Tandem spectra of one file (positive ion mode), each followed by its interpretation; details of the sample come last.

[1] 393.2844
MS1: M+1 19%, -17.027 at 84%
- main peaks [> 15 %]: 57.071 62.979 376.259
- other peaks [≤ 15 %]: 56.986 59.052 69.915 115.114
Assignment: Ion formula probably C21H37N4O3+. Confidence 0.62. Elutes at 2.9 min.
Peaks:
57.071 C4H9+
376.259 C21H34N3O3+

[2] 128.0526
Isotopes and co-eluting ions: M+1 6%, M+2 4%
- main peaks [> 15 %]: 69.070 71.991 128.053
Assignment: Ion formula C6H10NS+; adduct and structure open. Confidence 1.00. Elutes at 2.9 min.
Peaks:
69.070 C5H9+
71.991 C2H2NS+
128.053 C6H10NS+ precursor

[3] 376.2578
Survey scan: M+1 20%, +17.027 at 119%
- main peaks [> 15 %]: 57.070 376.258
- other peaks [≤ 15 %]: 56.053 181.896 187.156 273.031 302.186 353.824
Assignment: Ion formula probably C21H34N3O3+. Confidence 0.50. Elutes at 2.9 min.
Peaks:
57.070 C4H9+
302.186 C17H24N3O2+
376.258 C21H34N3O3+ precursor

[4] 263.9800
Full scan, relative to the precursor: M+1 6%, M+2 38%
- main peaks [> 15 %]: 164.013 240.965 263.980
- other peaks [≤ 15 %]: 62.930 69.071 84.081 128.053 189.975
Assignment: Formula: undetermined. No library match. Elutes at 2.9 min.

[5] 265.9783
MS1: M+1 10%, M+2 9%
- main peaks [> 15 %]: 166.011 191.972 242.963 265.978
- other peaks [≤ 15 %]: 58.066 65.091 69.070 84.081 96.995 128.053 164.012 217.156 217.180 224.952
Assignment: Formula: undetermined. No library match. Elutes at 2.9 min.

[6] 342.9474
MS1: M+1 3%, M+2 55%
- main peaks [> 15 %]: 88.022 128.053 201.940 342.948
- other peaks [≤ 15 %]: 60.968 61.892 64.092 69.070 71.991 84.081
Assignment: Formula: undetermined. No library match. Elutes at 2.9 min.

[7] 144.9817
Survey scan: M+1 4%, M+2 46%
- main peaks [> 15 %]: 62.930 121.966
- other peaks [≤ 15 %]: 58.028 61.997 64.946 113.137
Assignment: Likely inorganic or metal-containing ion. Confidence 0.65. Elutes at 2.8 min.

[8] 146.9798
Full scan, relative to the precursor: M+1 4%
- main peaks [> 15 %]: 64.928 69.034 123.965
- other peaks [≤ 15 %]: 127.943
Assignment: Likely inorganic or metal-containing ion. Confidence 0.65. Elutes at 2.8 min.

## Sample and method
MS platform: Thermo Q Exactive Orbitrap
Run type: standard
Material: internal standard mix
Run details: chromatography: HILIC; SeQuant ZIC-pHILIC (150 x 2.1mm, 5um); sample source: Internal Std
Data set: Exogenous L-serine supply protects against retinopathy of prematurity in a murine model
